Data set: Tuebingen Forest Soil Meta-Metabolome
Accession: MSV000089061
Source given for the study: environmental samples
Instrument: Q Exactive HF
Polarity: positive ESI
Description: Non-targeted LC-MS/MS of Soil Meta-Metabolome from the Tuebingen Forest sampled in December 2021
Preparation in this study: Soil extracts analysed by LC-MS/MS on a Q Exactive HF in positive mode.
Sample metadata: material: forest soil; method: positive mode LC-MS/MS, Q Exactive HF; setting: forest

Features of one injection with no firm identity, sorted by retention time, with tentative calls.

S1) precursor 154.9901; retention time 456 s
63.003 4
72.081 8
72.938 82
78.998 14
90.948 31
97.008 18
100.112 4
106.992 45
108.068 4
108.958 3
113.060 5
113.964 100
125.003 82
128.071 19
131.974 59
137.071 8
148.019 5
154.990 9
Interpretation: Probably not a sample metabolite as such: iron adduct ion, FeC4H7N2O+. (p = 0.90)

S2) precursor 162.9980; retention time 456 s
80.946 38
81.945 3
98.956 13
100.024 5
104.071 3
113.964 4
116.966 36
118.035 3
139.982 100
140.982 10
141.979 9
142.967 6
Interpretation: Likely inorganic or metal-containing ion. (p = 0.80)

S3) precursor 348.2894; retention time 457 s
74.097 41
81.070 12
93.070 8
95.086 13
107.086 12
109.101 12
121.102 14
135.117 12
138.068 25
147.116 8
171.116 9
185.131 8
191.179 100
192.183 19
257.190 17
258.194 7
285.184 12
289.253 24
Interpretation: Ion formula probably C22H38NO2+. A better scan would help confirm this. (p = 0.89).
Peak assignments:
  74.097 C4H12N+
  81.070 C6H9+
  93.070 C7H9+
  95.086 C7H11+
  107.086 C8H11+
  109.101 C8H13+
  121.102 C9H13+
  135.117 C10H15+
  138.068 C8H10O2+•
  147.116 C11H15+
  171.116 C13H15+
  191.179 C14H23+
  289.253 C20H33O+ (C2H5NO lost)

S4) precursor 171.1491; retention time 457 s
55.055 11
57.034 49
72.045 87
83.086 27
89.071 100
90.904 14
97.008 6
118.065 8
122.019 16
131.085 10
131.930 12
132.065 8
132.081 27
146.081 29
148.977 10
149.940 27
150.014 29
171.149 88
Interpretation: C9H19N2O+; most likely C9H18N2O as [M+H]+. No structure assigned. (p = 0.71).
Peak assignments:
  55.055 C4H7+
  57.034 C3H5O+
  72.045 C3H6NO+ (C6H13N lost)
  83.086 C6H11+ (C3H8N2O lost)
  89.071 C3H9N2O+ (C6H10 lost)
  171.149 C9H19N2O+ (precursor)

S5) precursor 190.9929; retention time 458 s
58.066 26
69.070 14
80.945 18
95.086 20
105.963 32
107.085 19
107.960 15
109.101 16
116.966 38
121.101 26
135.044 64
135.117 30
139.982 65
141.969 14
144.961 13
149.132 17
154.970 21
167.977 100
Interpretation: Likely inorganic or metal-containing ion. (p = 0.80)

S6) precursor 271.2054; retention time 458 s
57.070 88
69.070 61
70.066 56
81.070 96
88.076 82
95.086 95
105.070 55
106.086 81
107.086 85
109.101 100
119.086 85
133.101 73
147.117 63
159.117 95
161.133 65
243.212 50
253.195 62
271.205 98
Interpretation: Mass differences fit H2O to 253.195, CO to 243.212. Small ions: 161.133 C12H17+, 159.117 C12H15+, 147.117 C11H15+, 133.101 C10H13+, 119.086 C9H11+, 109.101 C8H13+, 107.086 C8H11+, 105.070 C8H9+, 95.086 C7H11+, 81.070 C6H9+, 70.066 C4H8N+. Commonly read as 70.066 (proline immonium), though other structures fit. No confident formula. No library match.

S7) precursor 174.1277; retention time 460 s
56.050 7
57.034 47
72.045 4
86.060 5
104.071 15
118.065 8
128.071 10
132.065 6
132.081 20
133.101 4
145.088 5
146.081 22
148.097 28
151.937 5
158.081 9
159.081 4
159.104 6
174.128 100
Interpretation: Ion formula probably C12H16N+.

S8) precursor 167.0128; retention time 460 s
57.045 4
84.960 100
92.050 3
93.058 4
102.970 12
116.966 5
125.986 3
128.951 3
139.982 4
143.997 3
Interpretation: Likely inorganic or metal-containing ion. (p = 0.80)

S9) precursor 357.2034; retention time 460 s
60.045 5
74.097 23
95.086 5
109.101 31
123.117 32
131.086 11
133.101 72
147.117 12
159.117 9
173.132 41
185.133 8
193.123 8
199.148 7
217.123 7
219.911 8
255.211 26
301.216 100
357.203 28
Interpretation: C20H30NaO4+; most likely C20H30O4 as [M+Na]+. No structure assigned. A better scan would help confirm this. (p = 0.90).
Peak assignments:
  95.086 C7H11+
  109.101 C8H13+
  123.117 C9H15+
  131.086 C10H11+
  133.101 C10H13+
  147.117 C11H15+
  159.117 C12H15+
  173.132 C13H17+
  185.133 C14H17+
  193.123 C12H17O2+
  199.148 C15H19+
  217.123 C14H17O2+
  255.211 C19H27+
  357.203 C20H30NaO4+ (precursor)

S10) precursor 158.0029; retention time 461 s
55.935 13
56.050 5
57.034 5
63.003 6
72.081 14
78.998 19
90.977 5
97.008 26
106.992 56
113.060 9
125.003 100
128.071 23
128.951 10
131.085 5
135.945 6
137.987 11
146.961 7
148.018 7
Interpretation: No confident formula. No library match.

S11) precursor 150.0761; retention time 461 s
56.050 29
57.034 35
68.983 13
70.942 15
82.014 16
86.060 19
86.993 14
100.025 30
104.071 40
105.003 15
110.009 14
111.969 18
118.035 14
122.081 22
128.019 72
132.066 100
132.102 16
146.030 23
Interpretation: C5H12NO4+; most likely C5H11NO4 as [M+H]+. No structure assigned. Much of the strong signal is not assigned to this ion.

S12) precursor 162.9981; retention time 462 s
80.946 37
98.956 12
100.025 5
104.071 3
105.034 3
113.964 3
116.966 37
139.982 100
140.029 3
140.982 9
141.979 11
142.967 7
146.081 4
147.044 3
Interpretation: Likely inorganic or metal-containing ion. (p = 0.80)

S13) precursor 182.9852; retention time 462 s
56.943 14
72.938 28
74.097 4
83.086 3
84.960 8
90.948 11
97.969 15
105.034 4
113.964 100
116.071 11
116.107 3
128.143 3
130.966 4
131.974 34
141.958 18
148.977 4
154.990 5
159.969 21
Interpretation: Likely inorganic or metal-containing ion. (p = 0.80)

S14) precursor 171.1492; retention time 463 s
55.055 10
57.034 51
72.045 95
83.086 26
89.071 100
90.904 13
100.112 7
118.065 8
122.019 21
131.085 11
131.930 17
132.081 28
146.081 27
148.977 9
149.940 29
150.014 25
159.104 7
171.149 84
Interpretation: C9H19N2O+; most likely C9H18N2O as [M+H]+. No structure assigned. (p = 0.71).
Peak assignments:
  55.055 C4H7+
  57.034 C3H5O+
  72.045 C3H6NO+ (C6H13N lost)
  83.086 C6H11+ (C3H8N2O lost)
  89.071 C3H9N2O+ (C6H10 lost)
  100.112 C6H14N+ (C3H5NO lost)
  171.149 C9H19N2O+ (precursor)

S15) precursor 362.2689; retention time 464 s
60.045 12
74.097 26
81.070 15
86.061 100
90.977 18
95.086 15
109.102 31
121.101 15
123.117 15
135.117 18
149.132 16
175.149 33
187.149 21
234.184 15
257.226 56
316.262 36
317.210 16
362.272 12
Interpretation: C22H36NO3+; most likely C22H35NO3 as [M+H]+. No structure assigned. (p = 0.84).
Structure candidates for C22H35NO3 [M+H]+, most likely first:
  C=C1CCC2C(C)(C(=O)O)CCCC2(C)C1CCC(C)=CCNC(C)=O (in silico), p=7%
  CC(C(=O)O)C1CCC2C3CCC4N(C)C(=O)CCC4(C)C3CCC12C, p=5%
  something else, p=88%
Peak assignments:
  60.045 C2H6NO+
  74.097 C4H12N+
  81.070 C6H9+
  86.061 C4H8NO+
  95.086 C7H11+
  109.102 C8H13+
  121.101 C9H13+
  123.117 C9H15+
  135.117 C10H15+
  149.132 C11H17+
  175.149 C13H19+
  187.149 C14H19+
  257.226 C19H29+
  362.272 C22H36NO3+ (precursor)

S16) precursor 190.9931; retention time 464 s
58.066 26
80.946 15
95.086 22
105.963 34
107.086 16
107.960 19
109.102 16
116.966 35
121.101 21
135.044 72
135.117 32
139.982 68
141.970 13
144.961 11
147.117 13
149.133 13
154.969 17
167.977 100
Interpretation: Likely inorganic or metal-containing ion. (p = 0.80)

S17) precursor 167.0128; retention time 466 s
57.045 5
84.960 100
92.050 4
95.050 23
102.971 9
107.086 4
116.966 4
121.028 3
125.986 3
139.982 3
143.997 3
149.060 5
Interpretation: Likely inorganic or metal-containing ion. (p = 0.80)

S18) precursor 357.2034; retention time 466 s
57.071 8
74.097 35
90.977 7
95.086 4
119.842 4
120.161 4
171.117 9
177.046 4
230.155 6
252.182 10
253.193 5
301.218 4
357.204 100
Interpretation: Composition C20H30NaO4+; not identified further. A better scan would help confirm this.

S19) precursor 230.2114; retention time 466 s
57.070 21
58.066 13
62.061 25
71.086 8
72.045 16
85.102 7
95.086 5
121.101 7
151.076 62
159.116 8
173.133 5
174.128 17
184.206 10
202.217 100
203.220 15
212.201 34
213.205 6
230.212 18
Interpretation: C13H28NO2+; most likely C13H27NO2 as [M+H]+. No structure assigned. (p = 0.86).
Structure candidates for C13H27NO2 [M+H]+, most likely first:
  CCCCCCCCCCN(C=O)CCO (in silico), p=15%
  something else, p=85%
Peak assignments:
  57.070 C4H9+
  58.066 C3H8N+
  62.061 C2H8NO+
  71.086 C5H11+
  72.045 C3H6NO+
  85.102 C6H13+
  95.086 C7H11+
  121.101 C9H13+
  184.206 C12H26N+ (CH2O2 lost)
  202.217 C12H28NO+ (CO lost)
  212.201 C13H26NO+ (H2O lost)
  230.212 C13H28NO2+ (precursor)

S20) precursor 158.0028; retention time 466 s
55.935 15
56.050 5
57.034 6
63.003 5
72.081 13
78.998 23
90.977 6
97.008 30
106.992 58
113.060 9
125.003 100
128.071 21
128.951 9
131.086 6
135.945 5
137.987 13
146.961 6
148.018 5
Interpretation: No confident formula. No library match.

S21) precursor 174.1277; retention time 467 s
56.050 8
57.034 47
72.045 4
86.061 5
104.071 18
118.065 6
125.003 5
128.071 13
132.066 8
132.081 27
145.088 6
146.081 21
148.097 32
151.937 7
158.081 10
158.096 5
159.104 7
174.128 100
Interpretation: Ion formula probably C12H16N+.

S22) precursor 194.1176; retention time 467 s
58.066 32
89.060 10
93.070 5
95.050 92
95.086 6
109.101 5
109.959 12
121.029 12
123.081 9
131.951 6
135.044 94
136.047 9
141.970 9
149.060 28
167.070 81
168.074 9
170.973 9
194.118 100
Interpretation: C11H16NO2+; most likely C11H15NO2 as [M+H]+. No structure assigned. (p = 0.72).
Peak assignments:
  58.066 C3H8N+
  93.070 C7H9+
  95.050 C6H7O+ (C5H9NO lost)
  95.086 C7H11+ (C4H5NO2 lost)
  109.101 C8H13+ (C3H3NO2 lost)
  121.029 C7H5O2+ (C4H11N lost)
  123.081 C8H11O+ (C3H5NO lost)
  135.044 C8H7O2+ (C3H9N lost)
  149.060 C9H9O2+ (C2H7N lost)
  194.118 C11H16NO2+ (precursor)

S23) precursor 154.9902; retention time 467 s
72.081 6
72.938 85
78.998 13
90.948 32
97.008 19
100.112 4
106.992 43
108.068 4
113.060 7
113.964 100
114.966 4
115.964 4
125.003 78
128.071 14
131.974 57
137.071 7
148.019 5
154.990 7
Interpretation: Probably not a sample metabolite as such: iron adduct ion, FeC4H7N2O+. (p = 0.90)

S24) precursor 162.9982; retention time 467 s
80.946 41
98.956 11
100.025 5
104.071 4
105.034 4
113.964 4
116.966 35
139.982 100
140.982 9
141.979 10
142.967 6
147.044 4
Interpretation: Likely inorganic or metal-containing ion. (p = 0.80)

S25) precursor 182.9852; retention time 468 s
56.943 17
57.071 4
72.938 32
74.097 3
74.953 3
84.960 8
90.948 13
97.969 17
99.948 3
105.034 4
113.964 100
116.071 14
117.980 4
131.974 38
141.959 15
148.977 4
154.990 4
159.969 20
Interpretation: Likely inorganic or metal-containing ion. (p = 0.80)
